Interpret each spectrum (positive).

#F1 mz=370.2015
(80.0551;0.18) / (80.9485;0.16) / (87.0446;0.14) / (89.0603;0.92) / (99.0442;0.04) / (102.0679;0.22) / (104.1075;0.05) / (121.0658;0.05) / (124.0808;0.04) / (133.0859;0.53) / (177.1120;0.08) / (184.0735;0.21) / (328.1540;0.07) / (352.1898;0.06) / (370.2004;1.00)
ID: By mass alone: 133.0859 C6H13O3+, 121.0658 C8H9O+, 89.0603 C4H9O2+, 87.0446 C4H7O2+. Formula: undetermined. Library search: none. Elutes at 0.5 min.

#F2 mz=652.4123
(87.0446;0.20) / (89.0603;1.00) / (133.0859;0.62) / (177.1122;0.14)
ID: [M+NH4]+ of C28H58O15; best candidate, uncertain: HO-PEG14-OH, OCCOCCOCCOCCOCCOCCOCCOCCOCCOCCOCCOCCOCCOCCO. Likely class: Organooxygen compounds. Confidence 0.57. Elutes at 0.5 min.
Candidates for C28H58O15 [M+NH4]+, with the chance of each: HO-PEG14-OH, OCCOCCOCCOCCOCCOCCOCCOCCOCCOCCOCCOCCOCCOCCO: 57%; not listed: 43%
Annotated peaks: 87.0446 = C4H7O2+; 89.0603 = C4H9O2+; 133.0859 = C6H13O3+; 177.1122 = C8H17O4+

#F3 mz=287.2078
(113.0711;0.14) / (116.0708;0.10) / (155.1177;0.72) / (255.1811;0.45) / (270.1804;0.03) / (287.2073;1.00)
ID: By mass alone: 116.0708 C5H10NO2+, 113.0711 C5H9N2O+. Formula: undetermined. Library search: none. Elutes at 0.5 min.

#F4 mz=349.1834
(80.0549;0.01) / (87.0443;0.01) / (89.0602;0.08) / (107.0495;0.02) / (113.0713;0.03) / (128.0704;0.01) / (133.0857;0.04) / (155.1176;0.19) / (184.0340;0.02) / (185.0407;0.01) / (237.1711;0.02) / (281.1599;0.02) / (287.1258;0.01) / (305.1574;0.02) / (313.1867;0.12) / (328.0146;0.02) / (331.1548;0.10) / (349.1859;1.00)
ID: Ion formula C14H30NaO8+; adduct and structure open. This ion alone may not settle the call. Elutes at 0.6 min.

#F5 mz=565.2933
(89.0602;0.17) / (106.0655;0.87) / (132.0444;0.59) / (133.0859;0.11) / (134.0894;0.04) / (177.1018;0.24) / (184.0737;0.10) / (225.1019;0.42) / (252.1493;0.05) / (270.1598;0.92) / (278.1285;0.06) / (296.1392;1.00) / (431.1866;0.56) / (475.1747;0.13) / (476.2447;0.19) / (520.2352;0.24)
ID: By mass alone: 132.0444 C8H6NO+, 106.0655 C7H8N+, 89.0602 C4H9O2+. Formula: undetermined. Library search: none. Elutes at 0.6 min.

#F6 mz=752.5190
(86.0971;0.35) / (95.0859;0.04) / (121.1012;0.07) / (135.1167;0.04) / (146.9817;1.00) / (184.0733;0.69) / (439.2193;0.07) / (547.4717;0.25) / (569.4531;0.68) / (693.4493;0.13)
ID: C40H76NNaO8P+; most likely C40H76NO8P as [M+Na]+. No structure assigned. Likely class: Glycerophospholipids. Confidence 0.87. Elutes at 0.7 min.
Annotated peaks: 86.0971 = C5H12N+; 95.0859 = C7H11+; 121.1012 = C9H13+; 135.1167 = C10H15+; 146.9817 = C2H5NaO4P+; 547.4717 = C33H64NaO4+; 693.4493 = C37H67NaO8P+ (loss of C3H9N)

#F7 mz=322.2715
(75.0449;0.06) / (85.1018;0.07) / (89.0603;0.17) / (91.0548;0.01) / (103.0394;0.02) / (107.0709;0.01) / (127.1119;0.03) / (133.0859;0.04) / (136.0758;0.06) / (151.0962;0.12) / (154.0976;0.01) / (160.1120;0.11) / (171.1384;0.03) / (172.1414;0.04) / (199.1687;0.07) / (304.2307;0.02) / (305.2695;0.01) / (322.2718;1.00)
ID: Likely Palmitoylethanolamide, CCCCCCCCCCCCCCCC(=O)NCCO or a close isomer (C18H37NO2, [M+Na]+). Likely class: Organonitrogen compounds. This ion alone may not settle the call. Confidence 0.70. Elutes at 0.7 min.
Annotated peaks: 75.0449 = C3H7O2+; 85.1018 = C6H13+; 91.0548 = C7H7+; 127.1119 = C8H15O+; 171.1384 = C10H19O2+; 322.2718 = precursor

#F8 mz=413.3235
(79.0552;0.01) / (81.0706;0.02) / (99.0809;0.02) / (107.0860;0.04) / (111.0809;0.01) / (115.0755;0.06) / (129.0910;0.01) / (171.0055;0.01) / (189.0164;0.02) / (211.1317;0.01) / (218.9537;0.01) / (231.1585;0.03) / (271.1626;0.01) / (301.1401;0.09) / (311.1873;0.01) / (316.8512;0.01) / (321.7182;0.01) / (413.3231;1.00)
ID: By mass alone: 129.0910 C7H13O2+, 115.0755 C6H11O2+, 111.0809 C7H11O+, 107.0860 C8H11+, 99.0809 C6H11O+, 81.0706 C6H9+. Formula: undetermined. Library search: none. Elutes at 0.8 min.

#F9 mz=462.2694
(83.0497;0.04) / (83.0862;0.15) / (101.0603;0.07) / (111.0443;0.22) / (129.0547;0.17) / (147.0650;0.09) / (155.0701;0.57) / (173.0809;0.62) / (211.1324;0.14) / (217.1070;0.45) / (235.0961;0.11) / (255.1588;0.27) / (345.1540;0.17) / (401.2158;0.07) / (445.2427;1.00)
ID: C22H40NO9+; most likely C22H36O9 as [M+NH4]+. No structure assigned. Confidence 0.81. Elutes at 0.8 min.
Annotated peaks: 83.0497 = C5H7O+; 83.0862 = C6H11+; 101.0603 = C5H9O2+; 111.0443 = C6H7O2+; 129.0547 = C6H9O3+; 147.0650 = C6H11O4+; 155.0701 = C8H11O3+; 173.0809 = C8H13O4+; 217.1070 = C10H17O5+

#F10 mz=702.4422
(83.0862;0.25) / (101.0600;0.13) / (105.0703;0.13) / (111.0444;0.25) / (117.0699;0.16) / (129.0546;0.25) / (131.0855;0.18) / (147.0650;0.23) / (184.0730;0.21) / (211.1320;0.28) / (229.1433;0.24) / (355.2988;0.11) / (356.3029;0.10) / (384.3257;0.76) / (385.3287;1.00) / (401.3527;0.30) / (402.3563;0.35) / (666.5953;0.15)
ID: By mass alone: 131.0855 C10H11+, 117.0699 C9H9+, 111.0444 C6H7O2+, 105.0703 C8H9+, 101.0600 C5H9O2+, 83.0862 C6H11+. Formula: undetermined. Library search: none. Elutes at 0.8 min.

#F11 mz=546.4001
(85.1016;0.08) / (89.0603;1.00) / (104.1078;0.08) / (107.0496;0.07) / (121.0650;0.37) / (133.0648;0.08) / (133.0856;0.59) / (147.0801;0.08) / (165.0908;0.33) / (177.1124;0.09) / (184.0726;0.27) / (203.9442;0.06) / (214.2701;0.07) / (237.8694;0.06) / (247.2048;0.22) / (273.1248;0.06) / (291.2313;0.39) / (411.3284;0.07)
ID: [M+NH4]+ of C29H52O8; a weak lead is CCCCCCCCCc1ccc(OCCOCCOCCOCCOCCOCCOCCO)cc1 or something close to it. Confidence 0.52. Elutes at 0.8 min.
Candidates for C29H52O8 [M+NH4]+, with the chance of each: CCCCCCCCCc1ccc(OCCOCCOCCOCCOCCOCCOCCO)cc1: 29%; CCCCCCC(C)(C)c1ccc(OCCOCCOCCOCCOCCOCCOCCO)cc1: 6%; CCC(C)CCC(CC)c1ccc(OCCOCCOCCOCCOCCOCCOCCO)cc1: 5%; CC(C)CCCCCCc1ccc(OCCOCCOCCOCCOCCOCCOCCO)cc1: 3%; not listed: 57%
Annotated peaks: 85.1016 = C6H13+; 107.0496 = C7H7O+; 121.0650 = C8H9O+; 133.0648 = C9H9O+; 147.0801 = C10H11O+; 165.0908 = C10H13O2+; 411.3284 = C28H43O2+

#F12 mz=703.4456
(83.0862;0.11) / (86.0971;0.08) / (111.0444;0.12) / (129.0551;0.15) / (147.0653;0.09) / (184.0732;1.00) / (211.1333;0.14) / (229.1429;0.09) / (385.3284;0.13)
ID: By mass alone: 129.0551 C6H9O3+, 111.0444 C6H7O2+, 86.0971 C5H12N+, 83.0862 C6H11+. Formula: undetermined. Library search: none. Elutes at 0.9 min.

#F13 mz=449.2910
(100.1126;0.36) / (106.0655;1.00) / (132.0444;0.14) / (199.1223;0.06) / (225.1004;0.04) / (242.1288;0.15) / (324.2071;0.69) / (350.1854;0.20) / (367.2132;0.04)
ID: [M+H]+ of C27H36N4O2, probably O=C(Nc1ccc(Cc2ccc(NC(=O)NC3CCCCC3)cc2)cc1)NC1CCCCC1. Confidence 0.74. Elutes at 1.0 min.
Candidates for C27H36N4O2 [M+H]+, with the chance of each: O=C(Nc1ccc(Cc2ccc(NC(=O)NC3CCCCC3)cc2)cc1)NC1CCCCC1: 74%; not listed: 26%
Annotated peaks: 100.1126 = C6H14N+ (piece *NC1CCCCC1); 106.0655 = C7H8N+; 132.0444 = C8H6NO+; 242.1288 = C14H16N3O+; 367.2132 = C21H27N4O2+ (piece *NC(=O)Nc1ccc(Cc2ccc(NC(=O)NC3CCCCC3)cc2)cc1)

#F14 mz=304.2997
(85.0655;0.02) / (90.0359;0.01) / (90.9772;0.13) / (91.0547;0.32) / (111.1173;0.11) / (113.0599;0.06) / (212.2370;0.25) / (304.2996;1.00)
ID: By mass alone: 111.1173 C8H15+, 91.0547 C7H7+, 85.0655 C5H9O+. Formula: undetermined. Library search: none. Elutes at 1.1 min.

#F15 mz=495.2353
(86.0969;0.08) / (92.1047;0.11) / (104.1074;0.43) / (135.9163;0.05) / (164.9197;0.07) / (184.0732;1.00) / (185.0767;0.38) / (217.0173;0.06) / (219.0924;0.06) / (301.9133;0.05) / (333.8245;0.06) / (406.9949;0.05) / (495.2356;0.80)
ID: By mass alone: 104.1074 C5H14NO+, 86.0969 C5H12N+. Formula: undetermined. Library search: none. Elutes at 1.1 min.

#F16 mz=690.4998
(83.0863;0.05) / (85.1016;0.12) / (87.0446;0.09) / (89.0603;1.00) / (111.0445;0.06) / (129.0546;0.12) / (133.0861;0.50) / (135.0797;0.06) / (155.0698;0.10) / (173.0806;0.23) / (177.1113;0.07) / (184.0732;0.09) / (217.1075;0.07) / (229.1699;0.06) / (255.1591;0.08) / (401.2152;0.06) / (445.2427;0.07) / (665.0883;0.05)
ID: By mass alone: 133.0861 C6H13O3+, 111.0445 C6H7O2+, 89.0603 C4H9O2+, 87.0446 C4H7O2+, 85.1016 C6H13+, 83.0863 C6H11+. Formula: undetermined. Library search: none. Elutes at 1.1 min.

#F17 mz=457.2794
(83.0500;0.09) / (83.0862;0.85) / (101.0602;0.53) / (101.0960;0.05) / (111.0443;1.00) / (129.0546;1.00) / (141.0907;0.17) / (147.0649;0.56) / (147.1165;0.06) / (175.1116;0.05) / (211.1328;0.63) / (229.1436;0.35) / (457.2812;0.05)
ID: Best ion formula, uncertain: C24H41O8+. Confidence 0.82. Elutes at 1.1 min.
Annotated peaks: 83.0500 = C5H7O+; 83.0862 = C6H11+; 101.0602 = C5H9O2+; 101.0960 = C6H13O+; 111.0443 = C6H7O2+; 129.0546 = C6H9O3+; 141.0907 = C8H13O2+; 147.0649 = C6H11O4+; 147.1165 = C11H15+; 175.1116 = C12H15O+; 211.1328 = C12H19O3+; 229.1436 = C12H21O4+; 457.2812 = precursor

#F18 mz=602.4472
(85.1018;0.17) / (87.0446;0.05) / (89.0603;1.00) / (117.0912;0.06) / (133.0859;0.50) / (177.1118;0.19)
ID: [M+NH4]+ of C29H60O11; best candidate, uncertain: CCCCCCCCCOCCOCCOCCOCCOCCOCCOCCOCCOCCOCCO. Confidence 0.58. Elutes at 1.1 min.
Candidates for C29H60O11 [M+NH4]+, with the chance of each: CCCCCCCCCOCCOCCOCCOCCOCCOCCOCCOCCOCCOCCO: 58%; not listed: 42%
Annotated peaks: 85.1018 = C6H13+; 87.0446 = C4H7O2+; 89.0603 = C4H9O2+; 117.0912 = C6H13O2+; 133.0859 = C6H13O3+

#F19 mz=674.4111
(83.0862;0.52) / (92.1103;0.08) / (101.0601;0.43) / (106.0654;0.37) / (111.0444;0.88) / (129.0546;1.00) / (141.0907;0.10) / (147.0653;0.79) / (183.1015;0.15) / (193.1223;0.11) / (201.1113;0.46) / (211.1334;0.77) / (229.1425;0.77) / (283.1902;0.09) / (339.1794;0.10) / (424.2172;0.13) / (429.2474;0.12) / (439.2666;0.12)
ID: Best ion formula, uncertain: C34H60NO12+. Confidence 0.73. Elutes at 1.3 min.
Annotated peaks: 83.0862 = C6H11+; 101.0601 = C5H9O2+; 111.0444 = C6H7O2+; 129.0546 = C6H9O3+; 141.0907 = C8H13O2+; 147.0653 = C6H11O4+; 183.1015 = C10H15O3+; 193.1223 = C12H17O2+; 211.1334 = C12H19O3+

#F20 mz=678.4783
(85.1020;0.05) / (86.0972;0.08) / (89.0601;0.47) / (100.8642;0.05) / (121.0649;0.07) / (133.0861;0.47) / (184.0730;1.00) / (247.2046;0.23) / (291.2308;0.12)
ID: By mass alone: 133.0861 C6H13O3+, 121.0649 C8H9O+, 89.0601 C4H9O2+, 86.0972 C5H12N+, 85.1020 C6H13+. Formula: undetermined. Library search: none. Elutes at 1.3 min.

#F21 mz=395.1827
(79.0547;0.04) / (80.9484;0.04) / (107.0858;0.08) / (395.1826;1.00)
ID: Best ion formula, uncertain: C22H28NaO5+. This scan alone may not settle the call. Confidence 0.70. Elutes at 1.4 min.
Candidates for C22H28O5 [M+Na]+, with the chance of each: Prednylidene, C=C1CC2C3CCC4=CC(=O)C=CC4(C)C3C(O)CC2(C)C1(O)C(=O)CO: 19%; not listed: 81%
Annotated peaks: 79.0547 = C6H7+; 107.0858 = C8H11+; 395.1826 = precursor

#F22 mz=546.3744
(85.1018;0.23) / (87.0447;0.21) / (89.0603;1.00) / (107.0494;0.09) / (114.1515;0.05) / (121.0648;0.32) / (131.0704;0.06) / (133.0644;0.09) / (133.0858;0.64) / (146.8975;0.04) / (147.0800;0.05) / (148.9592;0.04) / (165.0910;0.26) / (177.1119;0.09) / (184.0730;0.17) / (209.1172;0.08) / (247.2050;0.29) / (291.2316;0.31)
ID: By mass alone: 131.0704 C6H11O3+, 121.0648 C8H9O+, 107.0494 C7H7O+, 89.0603 C4H9O2+, 87.0447 C4H7O2+, 85.1018 C6H13+. Formula: undetermined. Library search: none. Elutes at 1.4 min.

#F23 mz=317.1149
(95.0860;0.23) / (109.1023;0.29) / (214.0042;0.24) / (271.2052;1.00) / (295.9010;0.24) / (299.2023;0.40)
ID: Best ion formula, uncertain: C16H22KO4+. Elutes at 1.4 min.

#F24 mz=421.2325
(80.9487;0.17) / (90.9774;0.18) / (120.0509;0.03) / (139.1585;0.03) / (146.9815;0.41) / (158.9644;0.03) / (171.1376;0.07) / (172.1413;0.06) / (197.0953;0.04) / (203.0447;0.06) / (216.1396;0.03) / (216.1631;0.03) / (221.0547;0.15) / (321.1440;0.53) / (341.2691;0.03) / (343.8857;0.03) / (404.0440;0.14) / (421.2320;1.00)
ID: [M+Na]+ of C18H39O7P, probably Tri(butoxyethyl)phosphate, CCCCOCCOP(=O)(OCCOCCCC)OCCOCCCC. Confidence 0.83. Elutes at 1.5 min.
Candidates for C18H39O7P [M+Na]+, with the chance of each: Tri(butoxyethyl)phosphate, CCCCOCCOP(=O)(OCCOCCCC)OCCOCCCC: 83%; not listed: 17%
Annotated peaks: 146.9815 = C2H5NaO4P+; 171.1376 = C10H19O2+; 203.0447 = C6H13NaO4P+; 321.1440 = C12H27NaO6P+; 421.2320 = precursor

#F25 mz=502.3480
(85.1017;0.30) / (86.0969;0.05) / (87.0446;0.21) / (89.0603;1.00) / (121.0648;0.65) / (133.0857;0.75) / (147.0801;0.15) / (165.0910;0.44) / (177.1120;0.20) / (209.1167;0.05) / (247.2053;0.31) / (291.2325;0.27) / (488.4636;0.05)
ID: By mass alone: 121.0648 C8H9O+, 89.0603 C4H9O2+, 87.0446 C4H7O2+, 86.0969 C5H12N+, 85.1017 C6H13+. Formula: undetermined. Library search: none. Elutes at 1.5 min.

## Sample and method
Sample origin: Homo sapiens
Mass spectrometer: Exactive (Thermo Scientific)
Treatment: palmitate
Extract: chloroform/methanol
Material: hepatoma cells
Strain: HepG2
Project: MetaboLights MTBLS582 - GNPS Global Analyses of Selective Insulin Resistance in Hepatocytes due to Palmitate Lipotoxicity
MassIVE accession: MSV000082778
